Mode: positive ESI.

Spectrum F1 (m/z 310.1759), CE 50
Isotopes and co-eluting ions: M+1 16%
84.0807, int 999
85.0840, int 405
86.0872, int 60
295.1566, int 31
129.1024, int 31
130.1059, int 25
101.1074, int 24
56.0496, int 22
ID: Tentatively H-Lys-Tyr-OH, NCCCCC(N)C(=O)NC(Cc1ccc(O)cc1)C(=O)O or a related isomer (C15H23N3O4, [M+H]+). Likely class: Carboxylic acids and derivatives. Elutes at 789 s.
Fragment ions: 84.0807 = C5H10N+
Structure candidates for C15H23N3O4 [M+H]+, most likely first: 0.41 H-Lys-Tyr-OH, NCCCCC(N)C(=O)NC(Cc1ccc(O)cc1)C(=O)O | 0.07 tyrosyllysine, NCCCCC(NC(=O)C(N)Cc1ccc(O)cc1)C(=O)O | 0.52 other

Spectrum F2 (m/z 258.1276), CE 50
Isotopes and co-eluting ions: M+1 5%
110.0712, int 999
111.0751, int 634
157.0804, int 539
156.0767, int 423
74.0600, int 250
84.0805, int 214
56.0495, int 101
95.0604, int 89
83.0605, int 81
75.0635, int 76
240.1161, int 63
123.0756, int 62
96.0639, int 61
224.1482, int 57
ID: Tentatively Thr-His, CC(O)C(N)C(=O)NC(Cc1cnc[nH]1)C(=O)O or a related isomer (C10H16N4O4, [M+H]+). Likely class: Carboxylic acids and derivatives. What was isolated is the M+1 isotope of that ion. Elutes at 789 s.

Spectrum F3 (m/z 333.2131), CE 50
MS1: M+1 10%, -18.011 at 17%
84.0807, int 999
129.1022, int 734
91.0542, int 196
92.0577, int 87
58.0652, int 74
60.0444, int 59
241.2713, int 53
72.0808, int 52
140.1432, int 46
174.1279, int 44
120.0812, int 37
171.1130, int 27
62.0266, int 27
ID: Tentatively Ser-Lys-Val, CC(C)C(NC(=O)C(CCCCN)NC(=O)C(N)CO)C(=O)O or a related isomer (C14H28N4O5, [M+H]+). Likely class: Polypeptides. Elutes at 790 s.
Fragment ions: 58.0652 = C3H8N+ | 60.0444 = C2H6NO+ | 72.0808 = C4H10N+ | 84.0807 = C5H10N+ | 91.0542 = C7H7+ | 129.1022 = C6H13N2O+ | 140.1432 = C9H18N+ | 174.1279 = C12H16N+
Structure candidates for C14H28N4O5 [M+H]+, most likely first: 0.57 Ser-Lys-Val, CC(C)C(NC(=O)C(CCCCN)NC(=O)C(N)CO)C(=O)O | 0.43 other

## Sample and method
Organism: Escherichia coli
Instrument: Thermo Orbitrap Exploris 240
This injection: dose: 4x MIC; time: 2 h; strain: clinical isolate; material: culture supernatant
Data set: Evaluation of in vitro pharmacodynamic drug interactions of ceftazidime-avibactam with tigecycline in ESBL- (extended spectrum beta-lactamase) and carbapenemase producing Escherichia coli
